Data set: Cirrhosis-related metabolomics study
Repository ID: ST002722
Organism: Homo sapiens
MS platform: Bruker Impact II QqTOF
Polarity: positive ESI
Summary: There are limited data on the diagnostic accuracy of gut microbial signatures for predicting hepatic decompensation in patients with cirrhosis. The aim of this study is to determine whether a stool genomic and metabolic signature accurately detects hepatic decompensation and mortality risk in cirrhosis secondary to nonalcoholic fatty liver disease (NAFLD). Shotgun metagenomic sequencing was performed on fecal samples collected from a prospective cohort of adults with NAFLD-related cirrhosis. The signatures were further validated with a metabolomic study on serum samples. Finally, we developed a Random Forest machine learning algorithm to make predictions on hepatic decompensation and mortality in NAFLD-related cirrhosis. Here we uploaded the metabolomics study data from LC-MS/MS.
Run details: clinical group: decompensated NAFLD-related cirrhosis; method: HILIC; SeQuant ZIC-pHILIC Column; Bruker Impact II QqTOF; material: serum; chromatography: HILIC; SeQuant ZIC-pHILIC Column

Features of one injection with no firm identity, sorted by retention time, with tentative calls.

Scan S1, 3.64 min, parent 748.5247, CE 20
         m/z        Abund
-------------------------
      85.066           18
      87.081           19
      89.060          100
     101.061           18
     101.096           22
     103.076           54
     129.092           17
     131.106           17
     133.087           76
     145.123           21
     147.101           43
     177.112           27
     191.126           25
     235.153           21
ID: By mass alone: 103.076 C5H11O2+, 101.061 C5H9O2+, 89.060 C4H9O2+, 85.066 C5H9O+. The spectrum may be mixed.

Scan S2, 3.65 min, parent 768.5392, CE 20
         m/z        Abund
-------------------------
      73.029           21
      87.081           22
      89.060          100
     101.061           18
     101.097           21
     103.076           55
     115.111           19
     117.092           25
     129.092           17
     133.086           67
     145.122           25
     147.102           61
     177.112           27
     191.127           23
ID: By mass alone: 117.092 C6H13O2+, 89.060 C4H9O2+, 73.029 C3H5O2+. The spectrum may be mixed.

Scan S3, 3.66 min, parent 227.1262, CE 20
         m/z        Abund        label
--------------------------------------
      67.054           30      C5H7+
      79.054           34      C6H7+
      81.071           86      C6H9+
      95.086           80     C7H11+
     123.081          100    C8H11O+
     151.075           27 C9H11O2+ loss of C3H8O2
     227.126           27  precursor
ID: C12H19O4+; most likely C12H18O4 as [M+H]+. No structure assigned.

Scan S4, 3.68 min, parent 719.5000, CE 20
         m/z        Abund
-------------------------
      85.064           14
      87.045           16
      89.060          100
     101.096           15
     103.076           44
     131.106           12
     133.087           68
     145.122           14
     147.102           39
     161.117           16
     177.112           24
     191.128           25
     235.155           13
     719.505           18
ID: By mass alone: 133.087 C6H13O3+, 103.076 C5H11O2+, 89.060 C4H9O2+, 87.045 C4H7O2+. The spectrum may be mixed.

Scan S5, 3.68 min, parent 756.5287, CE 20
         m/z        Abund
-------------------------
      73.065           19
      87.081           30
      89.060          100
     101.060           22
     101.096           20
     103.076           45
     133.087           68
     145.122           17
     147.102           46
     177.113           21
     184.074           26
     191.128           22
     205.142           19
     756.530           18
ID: By mass alone: 89.060 C4H9O2+. Ranked ion formulas (unconfirmed): C41H74NO11+ (92% of fragment height). The spectrum may be mixed.

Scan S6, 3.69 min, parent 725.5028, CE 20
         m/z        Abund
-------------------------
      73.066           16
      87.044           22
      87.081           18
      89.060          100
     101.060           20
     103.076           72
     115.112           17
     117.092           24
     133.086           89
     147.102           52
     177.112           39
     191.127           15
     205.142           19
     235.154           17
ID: By mass alone: 117.092 C6H13O2+, 89.060 C4H9O2+, 87.081 C5H11O+, 87.044 C4H7O2+, 73.066 C4H9O+. Ranked ion formulas (unconfirmed): C37H73O13+ (95% of fragment height). The spectrum may be mixed.

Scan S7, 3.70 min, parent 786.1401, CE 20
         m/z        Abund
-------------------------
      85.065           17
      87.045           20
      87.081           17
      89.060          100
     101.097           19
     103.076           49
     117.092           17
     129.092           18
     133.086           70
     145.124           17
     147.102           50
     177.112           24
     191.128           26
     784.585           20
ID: By mass alone: 129.092 C7H13O2+, 117.092 C6H13O2+, 89.060 C4H9O2+, 87.045 C4H7O2+. The spectrum may be mixed.

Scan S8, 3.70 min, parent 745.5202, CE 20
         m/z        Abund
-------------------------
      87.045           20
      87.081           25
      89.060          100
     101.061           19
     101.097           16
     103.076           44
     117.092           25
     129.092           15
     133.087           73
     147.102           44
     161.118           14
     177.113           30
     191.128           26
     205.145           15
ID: By mass alone: 133.087 C6H13O3+, 129.092 C7H13O2+, 117.092 C6H13O2+, 103.076 C5H11O2+, 101.097 C6H13O+, 89.060 C4H9O2+, 87.045 C4H7O2+. The spectrum may be mixed.
